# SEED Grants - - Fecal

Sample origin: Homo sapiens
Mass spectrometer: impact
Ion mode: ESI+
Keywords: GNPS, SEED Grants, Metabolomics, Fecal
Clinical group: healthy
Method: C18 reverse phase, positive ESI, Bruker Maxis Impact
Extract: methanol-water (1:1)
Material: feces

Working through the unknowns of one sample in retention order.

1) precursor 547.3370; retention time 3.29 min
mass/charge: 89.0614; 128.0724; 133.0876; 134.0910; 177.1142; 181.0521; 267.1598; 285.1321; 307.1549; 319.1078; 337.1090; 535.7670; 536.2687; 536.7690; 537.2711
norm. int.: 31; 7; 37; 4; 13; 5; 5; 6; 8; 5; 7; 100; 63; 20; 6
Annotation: Best ion formula, uncertain: C24H51O13+. A better scan would help confirm this. Some main peaks are unassigned, so the spectrum may be mixed.

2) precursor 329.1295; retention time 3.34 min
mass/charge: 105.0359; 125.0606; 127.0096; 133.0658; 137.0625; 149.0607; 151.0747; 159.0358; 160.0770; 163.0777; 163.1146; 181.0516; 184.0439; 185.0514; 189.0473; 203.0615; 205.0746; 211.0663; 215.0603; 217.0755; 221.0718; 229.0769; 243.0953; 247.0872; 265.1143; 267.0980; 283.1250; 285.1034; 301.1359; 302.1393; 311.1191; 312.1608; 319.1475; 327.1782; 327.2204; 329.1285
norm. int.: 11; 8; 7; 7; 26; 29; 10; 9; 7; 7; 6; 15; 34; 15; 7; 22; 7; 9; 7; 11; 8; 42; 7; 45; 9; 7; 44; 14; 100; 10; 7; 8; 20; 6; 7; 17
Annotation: Reads as metal adduct ion. A better scan would help confirm this. Estimated probability 0.62.

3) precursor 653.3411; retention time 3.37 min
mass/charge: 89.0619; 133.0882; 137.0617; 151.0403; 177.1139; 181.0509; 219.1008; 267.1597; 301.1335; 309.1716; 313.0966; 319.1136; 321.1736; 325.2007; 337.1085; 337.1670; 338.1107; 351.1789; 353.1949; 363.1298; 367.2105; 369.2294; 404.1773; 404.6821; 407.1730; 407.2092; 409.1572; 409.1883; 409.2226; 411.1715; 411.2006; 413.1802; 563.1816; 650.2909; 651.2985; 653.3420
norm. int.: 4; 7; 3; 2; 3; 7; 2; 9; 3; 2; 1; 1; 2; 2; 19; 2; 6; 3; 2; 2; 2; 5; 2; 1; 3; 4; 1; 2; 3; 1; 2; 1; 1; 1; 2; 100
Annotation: Best ion formula, uncertain: C28H54NaO15+. This ion alone may not settle the call. Estimated probability 0.69.
Peak assignments: m/z 137.0617 C8H9O2+; m/z 151.0403 C8H7O3+; m/z 177.1139 C8H17O4+; m/z 181.0509 C9H9O4+; m/z 309.1716 C17H25O5+; m/z 321.1736 C18H25O5+; m/z 337.1670 C18H25O6+; m/z 363.1298 C13H24NaO10+; m/z 367.2105 C18H32NaO6+; m/z 369.2294 C18H34NaO6+; m/z 407.1730 C14H31O13+; m/z 409.1572 C13H29O14+; m/z 653.3420 C28H54NaO15+ (precursor)
